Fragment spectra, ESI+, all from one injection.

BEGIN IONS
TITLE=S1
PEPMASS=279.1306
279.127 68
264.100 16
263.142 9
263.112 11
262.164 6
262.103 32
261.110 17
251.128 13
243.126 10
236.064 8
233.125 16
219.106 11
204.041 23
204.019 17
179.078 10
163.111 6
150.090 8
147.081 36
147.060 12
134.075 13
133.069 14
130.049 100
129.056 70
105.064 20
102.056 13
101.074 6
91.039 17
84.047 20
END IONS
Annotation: Formula candidates: C12H20N2NaO4+ (score 0.11, explains 63%). Precursor loses NH3 to 262.103, CH2O2 to 233.125. Fragments with one fitting formula: 105.064 C3H9N2O2+, 102.056 C4H8NO2+, 91.039 C3H7O3+. Retention time: 2.5 min.

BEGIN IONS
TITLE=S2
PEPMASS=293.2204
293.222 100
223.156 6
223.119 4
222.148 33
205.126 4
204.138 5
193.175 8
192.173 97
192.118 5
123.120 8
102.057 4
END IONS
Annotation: Formula candidates: C17H29N2O2+ (score 0.30, explains 50%). Retention time: 3.0 min.

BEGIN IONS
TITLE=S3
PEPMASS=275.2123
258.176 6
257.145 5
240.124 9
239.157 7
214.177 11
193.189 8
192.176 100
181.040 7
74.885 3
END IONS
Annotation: Formula candidates: C17H27N2O+ (score 0.16, explains 41%). Retention time: 3.0 min.

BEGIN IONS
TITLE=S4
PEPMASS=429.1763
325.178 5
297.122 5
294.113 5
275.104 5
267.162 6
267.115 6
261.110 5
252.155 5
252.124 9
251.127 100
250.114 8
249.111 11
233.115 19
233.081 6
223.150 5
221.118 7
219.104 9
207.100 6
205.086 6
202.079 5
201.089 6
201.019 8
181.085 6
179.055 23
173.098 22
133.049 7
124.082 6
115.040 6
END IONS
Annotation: Formula candidates: C21H25N4O6+ (score 0.15, explains 96%). Precursor loses C6H12O6 to 249.111. Retention time: 2.7 min.

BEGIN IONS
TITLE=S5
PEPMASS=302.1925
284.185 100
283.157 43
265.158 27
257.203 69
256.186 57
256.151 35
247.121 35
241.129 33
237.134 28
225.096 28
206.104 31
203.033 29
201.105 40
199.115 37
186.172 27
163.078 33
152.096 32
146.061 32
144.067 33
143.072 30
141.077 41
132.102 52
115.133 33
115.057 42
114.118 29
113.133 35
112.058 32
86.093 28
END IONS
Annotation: Precursor loses H2O to 284.185, CH2O2 to 256.186, C2H6O to 256.151. Fragments with one fitting formula: 113.133 C8H17+. Retention time: 3.7 min.

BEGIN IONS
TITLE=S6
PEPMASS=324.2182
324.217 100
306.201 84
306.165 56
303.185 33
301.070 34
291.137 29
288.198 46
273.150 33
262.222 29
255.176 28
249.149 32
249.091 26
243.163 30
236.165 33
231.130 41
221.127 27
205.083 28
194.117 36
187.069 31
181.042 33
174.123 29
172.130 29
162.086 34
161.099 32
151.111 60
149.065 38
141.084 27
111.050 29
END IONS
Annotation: Ion formula probably C18H30NO4+. A better scan would help confirm this. Much of the strong signal is not assigned to this ion. Retention time: 3.5 min.

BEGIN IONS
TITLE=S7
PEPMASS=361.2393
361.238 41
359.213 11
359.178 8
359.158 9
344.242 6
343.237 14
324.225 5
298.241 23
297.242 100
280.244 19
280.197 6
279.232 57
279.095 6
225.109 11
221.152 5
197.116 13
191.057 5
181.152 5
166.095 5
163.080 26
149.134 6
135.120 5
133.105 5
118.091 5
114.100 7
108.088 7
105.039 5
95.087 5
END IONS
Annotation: Fragments with one fitting formula: 149.134 C11H17+, 95.087 C7H11+. Retention time: 4.9 min.

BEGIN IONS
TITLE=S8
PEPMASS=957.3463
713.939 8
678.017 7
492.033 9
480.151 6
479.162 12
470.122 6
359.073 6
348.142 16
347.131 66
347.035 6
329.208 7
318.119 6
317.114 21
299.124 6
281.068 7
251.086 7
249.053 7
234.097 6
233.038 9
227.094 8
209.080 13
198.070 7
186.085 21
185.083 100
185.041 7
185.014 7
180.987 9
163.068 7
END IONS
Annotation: Tentatively Kelampayoside A, COc1cc(OC2OC(COC3OCC(O)(CO)C3O)C(O)C(O)C2O)cc(OC)c1OC or a related isomer (C20H30O13, [2M+H]+). Another ion of the same compound would help confirm this. (p = 0.57). Retention time: 2.2 min.
Peak assignments: 329.208 = C21H29O3+ | 281.068 = C13H13O7+ | 251.086 = C20H11+ | 249.053 = C16H9O3+ | 227.094 = C11H15O5+ | 209.080 = C11H13O4+ | 185.083 = C9H13O4+

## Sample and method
Source: Homo sapiens
MS platform: maXis
Study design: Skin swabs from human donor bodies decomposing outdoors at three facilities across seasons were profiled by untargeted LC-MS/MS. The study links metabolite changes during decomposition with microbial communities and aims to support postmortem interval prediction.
Material: skin swab
Method: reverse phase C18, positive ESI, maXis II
Clinical group: deceased
Extract: 80% methanol
Treatment: decomposition of donor body outdoors
Study: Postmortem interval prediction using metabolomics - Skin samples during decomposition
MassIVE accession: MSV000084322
